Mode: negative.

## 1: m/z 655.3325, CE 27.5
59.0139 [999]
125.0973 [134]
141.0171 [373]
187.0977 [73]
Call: Fragments with one fitting formula: 125.0973 C8H13O-, 59.0139 C2H3O2-.

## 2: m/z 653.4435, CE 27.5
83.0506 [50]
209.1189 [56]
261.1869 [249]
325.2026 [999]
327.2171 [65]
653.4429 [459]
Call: Ranked ion formulas (unconfirmed): C40H61O7- 0.50; C41H57N4O3- 0.09. Top candidate: [M-H]- of C40H62O7. Under C40H61O7-: fragments: 327.2171 C18H31O5-, 325.2026 C18H29O5-, 261.1869 C17H25O2-, 209.1189 C12H17O3-, 83.0506 C5H7O-.

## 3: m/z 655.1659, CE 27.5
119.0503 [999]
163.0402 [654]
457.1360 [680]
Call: Ranked ion formulas (unconfirmed): C32H31O15- 0.87. Top candidate: [M-H]- of C32H32O15. Under C32H31O15-: main product ions: 457.1360 C20H25O12-, 163.0402 C9H7O3-, 119.0503 C8H7O-.

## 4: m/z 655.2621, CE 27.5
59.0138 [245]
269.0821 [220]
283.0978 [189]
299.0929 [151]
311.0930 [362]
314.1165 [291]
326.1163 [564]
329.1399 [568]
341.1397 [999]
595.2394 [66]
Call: Ranked ion formulas (unconfirmed): C35H38F3N2O7- 0.60; C31H43O15- 0.38. Top candidate: [M-H]- of C35H39F3N2O7. Under C35H38F3N2O7-: fragment formulas: 326.1163 C20H15F3N-, 314.1165 C19H15F3N-, 269.0821 C16H13O4-, 59.0138 C2H3O2-.

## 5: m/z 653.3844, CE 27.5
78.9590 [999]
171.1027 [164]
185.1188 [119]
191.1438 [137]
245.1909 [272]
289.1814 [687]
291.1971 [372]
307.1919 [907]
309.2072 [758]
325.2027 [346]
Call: Ranked ion formulas (unconfirmed): C35H58O9P- 0.42. Fragments with one fitting formula: 171.1027 C9H15O3-.

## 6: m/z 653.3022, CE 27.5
78.9590 [999] (O3P-)
149.0008 [67] (C4H6O4P-)
255.2333 [40] (C16H31O2-)
285.1270 [50] (C14H22O4P-)
447.1347 [74] (C19H29O8P2-)
653.3019 [483] (C33H51O9P2- precursor)
Call: Tentative composition C33H51O9P2-.

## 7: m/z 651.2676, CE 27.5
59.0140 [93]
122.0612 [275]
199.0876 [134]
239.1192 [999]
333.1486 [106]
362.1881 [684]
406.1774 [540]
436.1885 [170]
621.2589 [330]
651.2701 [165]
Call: Neutral losses: CH2O to 621.2589. Fragments with one fitting formula: 122.0612 C7H8NO-, 59.0140 C2H3O2-.

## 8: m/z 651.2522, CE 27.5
59.0138 [824] (C2H3O2-)
71.0138 [603] (C3H3O2-)
73.0294 [332] (C3H5O2-)
85.0295 [346] (C4H5O2-)
89.0244 [466] (C3H5O3-)
101.0244 [659] (C4H5O3-)
367.1251 [999] (C14H23O11-)
369.1347 [357]
381.1349 [450]
591.2303 [479] (C26H39O15-)
Call: Likely formula C26H40O15 ([M+CH3COO]-, ion C28H43O17-).

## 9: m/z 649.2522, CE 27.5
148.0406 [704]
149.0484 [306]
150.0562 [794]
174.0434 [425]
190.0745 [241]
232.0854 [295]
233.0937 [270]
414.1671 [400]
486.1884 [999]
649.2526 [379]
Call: No annotation.

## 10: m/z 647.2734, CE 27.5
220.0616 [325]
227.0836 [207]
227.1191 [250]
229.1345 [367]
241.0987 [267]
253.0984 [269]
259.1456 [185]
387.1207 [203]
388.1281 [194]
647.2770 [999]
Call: No annotation.

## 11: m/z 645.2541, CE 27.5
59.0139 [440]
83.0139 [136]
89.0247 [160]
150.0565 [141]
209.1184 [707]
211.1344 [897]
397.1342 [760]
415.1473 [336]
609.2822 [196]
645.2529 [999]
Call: Ranked ion formulas (unconfirmed): C33H41O13- 0.70. Top candidate: [M-H]- of C33H42O13. Under C33H41O13-: assigned ions: 415.1473 C15H27O13-, 397.1342 C15H25O12-, 211.1344 C12H19O3-, 209.1184 C12H17O3-, 89.0247 C3H5O3-, 83.0139 C4H3O2-, 59.0139 C2H3O2-.

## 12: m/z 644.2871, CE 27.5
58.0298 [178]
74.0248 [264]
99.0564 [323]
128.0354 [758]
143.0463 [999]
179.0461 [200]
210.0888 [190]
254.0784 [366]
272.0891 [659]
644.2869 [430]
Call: Fragments with one fitting formula: 143.0463 C5H7N2O3-, 128.0354 C5H6NO3-, 99.0564 C4H7N2O-, 74.0248 C2H4NO2-, 58.0298 C2H4NO-. Often a marker: 74.0248 (glycinate); isomers are possible.

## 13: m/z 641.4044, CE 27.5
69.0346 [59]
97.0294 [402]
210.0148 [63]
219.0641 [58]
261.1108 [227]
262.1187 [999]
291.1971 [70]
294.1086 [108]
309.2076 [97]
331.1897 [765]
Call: Fragments with one fitting formula: 97.0294 C5H5O2-, 69.0346 C4H5O-.

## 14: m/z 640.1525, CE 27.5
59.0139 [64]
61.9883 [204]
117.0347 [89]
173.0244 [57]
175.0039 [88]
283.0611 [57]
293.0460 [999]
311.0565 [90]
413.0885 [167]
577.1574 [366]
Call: Ranked ion formulas (unconfirmed): C27H30NO17- 0.86; C28H34NO12S2- 0.13. Under C27H30NO17-: peaks explained: 413.0885 C21H17O9-, 311.0565 C17H11O6-, 293.0460 C17H9O5-, 283.0611 C16H11O5-, 117.0347 C8H5O-, 59.0139 C2H3O2-.

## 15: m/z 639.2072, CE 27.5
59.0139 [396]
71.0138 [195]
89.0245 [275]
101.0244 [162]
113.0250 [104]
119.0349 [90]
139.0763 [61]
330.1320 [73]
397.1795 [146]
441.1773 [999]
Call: Fragments with one fitting formula: 113.0250 C5H5O3-, 101.0244 C4H5O3-, 89.0245 C3H5O3-, 71.0138 C3H3O2-, 59.0139 C2H3O2-. Often a marker: 89.0245 (lactate); isomers are possible.

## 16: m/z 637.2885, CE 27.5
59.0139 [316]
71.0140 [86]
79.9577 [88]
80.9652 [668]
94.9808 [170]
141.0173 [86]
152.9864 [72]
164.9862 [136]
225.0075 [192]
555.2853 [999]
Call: Ranked ion formulas (unconfirmed): C29H49O13S- 0.18. Fragments with one fitting formula: 71.0140 C3H3O2-, 59.0139 C2H3O2-.

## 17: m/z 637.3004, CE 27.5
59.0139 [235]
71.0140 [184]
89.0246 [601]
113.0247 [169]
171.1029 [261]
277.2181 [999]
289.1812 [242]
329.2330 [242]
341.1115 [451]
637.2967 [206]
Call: Fragments with one fitting formula: 171.1029 C9H15O3-, 113.0247 C5H5O3-, 89.0246 C3H5O3-, 71.0140 C3H3O2-, 59.0139 C2H3O2-. Often a marker: 113.0247 (hexuronic acid or hexose fragment), 89.0246 (lactate); isomers are possible.

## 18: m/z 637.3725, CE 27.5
78.9590 [967] (O3P-)
152.9959 [689] (C3H6O5P-)
201.1128 [109] (C10H17O4-)
209.1187 [274] (C12H17O3-)
255.2332 [999] (C16H31O2-)
289.1819 [363] (C18H25O3-)
291.1964 [191] (C18H27O3-)
307.1915 [643] (C18H27O4-)
619.3590 [255]
637.3724 [315] (C31H58O11P- precursor)
Call: A weak lead: PA 28:1;O3, C31H59O11P, [M-H]-.

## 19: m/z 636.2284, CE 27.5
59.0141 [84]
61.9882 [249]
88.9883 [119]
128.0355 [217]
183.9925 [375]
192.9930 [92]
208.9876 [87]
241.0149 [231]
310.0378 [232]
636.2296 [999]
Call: Ranked ion formulas (unconfirmed): C34H40NO7P2- 0.16. Fragments with one fitting formula: 128.0355 C5H6NO3-, 59.0141 C2H3O2-.

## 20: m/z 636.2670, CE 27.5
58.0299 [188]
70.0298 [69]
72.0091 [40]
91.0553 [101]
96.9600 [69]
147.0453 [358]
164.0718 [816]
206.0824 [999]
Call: Ranked ion formulas (unconfirmed): C31H42NO13- 0.82. Top candidate: [M-H]- of C31H43NO13. Under C31H42NO13-: peaks explained: 206.0824 C11H12NO3-, 164.0718 C9H10NO2-, 147.0453 C9H7O2-, 91.0553 C7H7-, 72.0091 C2H2NO2-, 70.0298 C3H4NO-, 58.0299 C2H4NO-.

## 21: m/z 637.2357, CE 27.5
59.0138 [579] (C2H3O2-)
71.0138 [558] (C3H3O2-)
89.0244 [454] (C3H5O3-)
101.0244 [324] (C4H5O3-)
146.0375 [679] (C9H6O2-•)
161.0609 [212] (C10H9O2-)
164.0480 [483] (C9H8O3-•)
179.0712 [999] (C10H11O3-)
397.1352 [289] (C15H25O12-)
577.2144 [557] (C25H37O15-)
Call: Tentative composition C27H41O17-.

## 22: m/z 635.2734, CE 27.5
148.0405 [509] (C8H6NO2-)
150.0562 [333] (C8H8NO2-)
160.0403 [181] (C9H6NO2-)
161.0483 [999] (C9H7NO2-•)
175.0512 [741] (C9H7N2O2-)
233.0933 [328] (C12H13N2O3-)
244.0983 [905] (C14H14NO3-)
305.1143 [232] (C15H17N2O5-)
468.1781 [629] (C24H26N3O7-)
635.2717 [174] (C33H39N4O9- precursor)
Call: Tentative composition C33H39N4O9-.

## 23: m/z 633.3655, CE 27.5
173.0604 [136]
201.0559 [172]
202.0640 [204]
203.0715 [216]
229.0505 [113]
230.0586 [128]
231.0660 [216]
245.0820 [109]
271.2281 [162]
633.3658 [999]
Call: Ranked ion formulas (unconfirmed): C35H53O10- 0.56. Top candidate: [M-H]- of C35H54O10. Under C35H53O10-: fragments: 271.2281 C16H31O3-, 245.0820 C14H13O4-, 231.0660 C13H11O4-, 229.0505 C13H9O4-, 203.0715 C12H11O3-, 201.0559 C12H9O3-, 173.0604 C11H9O2-.

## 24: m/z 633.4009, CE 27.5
116.9284 [176]
153.0921 [117] (C9H13O2-)
171.1022 [183] (C9H15O3-)
185.1184 [176] (C10H17O3-)
197.1185 [160] (C11H17O3-)
209.1186 [659] (C12H17O3-)
245.1910 [125] (C17H25O-)
289.1814 [420] (C18H25O3-)
307.1918 [999] (C18H27O4-)
325.2029 [639] (C18H29O5-)
Call: Tentative composition C36H57O9-.

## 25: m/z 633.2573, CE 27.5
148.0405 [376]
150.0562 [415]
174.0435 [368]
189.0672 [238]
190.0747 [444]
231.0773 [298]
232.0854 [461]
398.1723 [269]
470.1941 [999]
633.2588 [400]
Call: Ranked ion formulas (unconfirmed): C33H37N4O9- 0.14.

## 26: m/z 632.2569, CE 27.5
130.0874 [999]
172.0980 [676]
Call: Ranked ion formulas (unconfirmed): C28H42NO15- 0.79; C29H46NO10S2- 0.08. Under C28H42NO15-: main product ions: 172.0980 C8H14NO3-, 130.0874 C6H12NO2-.

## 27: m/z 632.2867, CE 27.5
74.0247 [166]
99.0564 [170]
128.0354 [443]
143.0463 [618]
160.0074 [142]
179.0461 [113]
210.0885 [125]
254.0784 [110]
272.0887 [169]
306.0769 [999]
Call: Fragments with one fitting formula: 143.0463 C5H7N2O3-, 128.0354 C5H6NO3-, 99.0564 C4H7N2O-, 74.0247 C2H4NO2-. Often a marker: 74.0247 (glycinate); isomers are possible.

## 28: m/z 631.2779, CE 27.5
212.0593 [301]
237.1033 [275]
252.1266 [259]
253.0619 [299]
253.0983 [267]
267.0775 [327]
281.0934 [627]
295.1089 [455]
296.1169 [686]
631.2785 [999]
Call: Unassigned.

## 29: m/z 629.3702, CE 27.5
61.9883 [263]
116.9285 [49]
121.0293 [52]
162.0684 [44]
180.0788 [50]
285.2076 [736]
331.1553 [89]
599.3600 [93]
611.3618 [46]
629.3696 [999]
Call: Ranked ion formulas (unconfirmed): C37H49N4O5- 0.16. Neutral losses: CH2O to 599.3600.

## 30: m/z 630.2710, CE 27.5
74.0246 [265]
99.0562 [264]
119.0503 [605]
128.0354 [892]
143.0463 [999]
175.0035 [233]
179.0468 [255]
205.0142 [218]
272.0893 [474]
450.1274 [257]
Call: Fragments with one fitting formula: 143.0463 C5H7N2O3-, 128.0354 C5H6NO3-, 99.0562 C4H7N2O-, 74.0246 C2H4NO2-. Often a marker: 74.0246 (glycinate); isomers are possible.

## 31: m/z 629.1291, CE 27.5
59.0138 [149] (C2H3O2-)
133.0295 [204] (C8H5O2-)
171.1027 [187] (C9H15O3-)
297.0408 [267] (C16H9O6-)
298.0492 [193] (C16H10O6-•)
299.0562 [216] (C16H11O6-)
309.0409 [864] (C17H9O6-)
327.0515 [989] (C17H11O7-)
357.0622 [354] (C18H13O8-)
593.1523 [999] (C27H29O15-)
Call: [M+Cl]- of C27H30O15; a weak lead is Orientin 2''-O-rhamnoside, CC1OC(OC2C(c3c(O)cc(O)c4c(=O)cc(-c5ccc(O)c(O)c5)oc34)OC(CO)C(O)C2O)C(O)C(O)C1O or something close to it. Class: Flavonoids.
Ranked candidates for C27H30O15 [M+Cl]-: Orientin 2''-O-rhamnoside, CC1OC(OC2C(c3c(O)cc(O)c4c(=O)cc(-c5ccc(O)c(O)c5)oc34)OC(CO)C(O)C2O)C(O)C(O)C1O (0.40); 2''-O-rhamnosylisoorietin, CC1OC(OC2C(c3c(O)cc4oc(-c5ccc(O)c(O)c5)cc(=O)c4c3O)OC(CO)C(O)C2O)C(O)C(O)C1O (0.05); other (0.55)

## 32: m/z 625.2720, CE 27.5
59.0139 [340] (C2H3O2-)
71.0138 [179] (C3H3O2-)
85.0295 [47] (C4H5O2-)
89.0245 [166] (C3H5O3-)
101.0244 [131] (C4H5O3-)
113.0246 [64] (C5H5O3-)
165.1286 [126] (C11H17O-)
183.1391 [999] (C11H19O2-)
227.1290 [83] (C12H19O4-)
625.2726 [854] (C27H45O16- precursor)
Call: Tentative composition C27H45O16-.

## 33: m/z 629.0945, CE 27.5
117.0346 [416] (C8H5O-)
125.0243 [234] (C6H5O3-)
181.0660 [362] (C13H9O-)
225.0559 [809] (C14H9O3-)
251.0350 [785]
267.0666 [254] (C16H11O4-)
293.0460 [436] (C17H9O5-)
387.0879 [597] (C23H15O6-)
413.0674 [708] (C24H13O7-)
539.0991 [999] (C30H19O10-)
Call: Tentative composition C32H21O14-.

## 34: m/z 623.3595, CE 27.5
122.0374 [128] (C7H6O2-•)
136.0529 [62]
149.0609 [57] (C9H9O2-)
177.0922 [79] (C11H13O2-)
291.1971 [113] (C18H27O3-)
309.2076 [172] (C18H29O4-)
313.1451 [999] (C19H21O4-)
Call: Tentative composition C37H51O8-.

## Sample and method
Source given for the study: Cycas revoluta
Acquired on: Q Exactive
Title: Reference metabolome of Cycas revoluta, several tissues, redundant spectra removed
